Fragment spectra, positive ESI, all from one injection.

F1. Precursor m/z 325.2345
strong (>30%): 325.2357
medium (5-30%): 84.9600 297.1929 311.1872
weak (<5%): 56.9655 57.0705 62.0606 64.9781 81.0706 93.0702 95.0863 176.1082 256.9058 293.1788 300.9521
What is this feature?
Best ion formula, uncertain: C17H34NaO4+. This ion alone may not settle the call. It comes off at 8.8 min. CE 40.

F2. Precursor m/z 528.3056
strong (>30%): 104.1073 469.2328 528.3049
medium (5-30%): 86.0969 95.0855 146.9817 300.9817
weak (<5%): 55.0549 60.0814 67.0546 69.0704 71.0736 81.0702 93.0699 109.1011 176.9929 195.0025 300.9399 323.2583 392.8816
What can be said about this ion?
Tentatively the lipid LPC 17:2 (C25H48NO7P, [M+Na]+). It comes off at 8.8 min. CE 40.
Peak assignments: m/z 528.3049 C25H48NNaO7P+ (precursor); m/z 469.2328 C22H39NaO7P+; m/z 323.2583 C20H35O3+; m/z 146.9817 C2H5NaO4P+; m/z 104.1073 C5H14NO+; m/z 95.0855 C7H11+; m/z 86.0969 C5H12N+; m/z 81.0702 C6H9+; m/z 67.0546 C5H7+

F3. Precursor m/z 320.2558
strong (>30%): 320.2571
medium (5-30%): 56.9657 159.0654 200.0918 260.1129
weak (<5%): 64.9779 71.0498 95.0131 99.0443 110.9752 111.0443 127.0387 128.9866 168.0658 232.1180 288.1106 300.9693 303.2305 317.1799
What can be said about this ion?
Low-mass fragments fit 111.0443 C6H7O2+, 99.0443 C5H7O2+, 95.0131 C5H3O2+, 71.0498 C4H7O+. It comes off at 8.8 min. CE 40.

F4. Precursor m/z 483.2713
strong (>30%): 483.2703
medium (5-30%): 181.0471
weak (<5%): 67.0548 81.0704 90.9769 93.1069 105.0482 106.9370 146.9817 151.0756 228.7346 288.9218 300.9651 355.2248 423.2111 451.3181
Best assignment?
Low-mass fragments fit 81.0704 C6H9+, 67.0548 C5H7+. It comes off at 8.8 min. CE 40.

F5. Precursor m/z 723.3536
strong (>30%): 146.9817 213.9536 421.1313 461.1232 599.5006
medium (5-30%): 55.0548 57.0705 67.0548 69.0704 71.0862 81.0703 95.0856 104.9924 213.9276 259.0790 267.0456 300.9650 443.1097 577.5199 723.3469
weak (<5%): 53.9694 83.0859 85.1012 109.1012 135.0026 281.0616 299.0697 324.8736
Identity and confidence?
Low-mass fragments fit 95.0856 C7H11+, 81.0703 C6H9+, 71.0862 C5H11+, 69.0704 C5H9+, 67.0548 C5H7+, 57.0705 C4H9+, 55.0548 C4H7+. It comes off at 8.8 min. CE 40.

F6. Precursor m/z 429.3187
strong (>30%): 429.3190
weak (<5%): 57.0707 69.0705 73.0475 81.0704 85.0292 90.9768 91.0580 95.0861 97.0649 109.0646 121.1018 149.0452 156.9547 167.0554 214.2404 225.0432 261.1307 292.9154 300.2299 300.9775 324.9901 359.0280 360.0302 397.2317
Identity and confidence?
Reads as siloxane background ion. It comes off at 8.8 min. CE 40.

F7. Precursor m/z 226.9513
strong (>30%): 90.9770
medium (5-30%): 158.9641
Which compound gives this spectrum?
Reads as salt cluster ion (C3HO4F3Na3+). It comes off at 8.8 min. CE 40.

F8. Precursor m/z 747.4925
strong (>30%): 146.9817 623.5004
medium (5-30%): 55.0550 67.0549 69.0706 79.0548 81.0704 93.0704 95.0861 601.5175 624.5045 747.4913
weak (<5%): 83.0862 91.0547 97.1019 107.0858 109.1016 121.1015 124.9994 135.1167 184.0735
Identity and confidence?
Low-mass fragments fit 95.0861 C7H11+, 93.0704 C7H9+, 81.0704 C6H9+, 79.0548 C6H7+, 69.0706 C5H9+, 67.0549 C5H7+, 55.0550 C4H7+. Tentative formulas, best first: C41H73NaO8P+, score 0.43. It comes off at 8.8 min. CE 40.

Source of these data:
Sample origin: Triticum aestivum
Acquired on: Thermo Q Exactive HF-X Orbitrap
Material: grain
Method: positive polarity, C18
Extract: 80% methanol
Strain: Zhoumai 22
This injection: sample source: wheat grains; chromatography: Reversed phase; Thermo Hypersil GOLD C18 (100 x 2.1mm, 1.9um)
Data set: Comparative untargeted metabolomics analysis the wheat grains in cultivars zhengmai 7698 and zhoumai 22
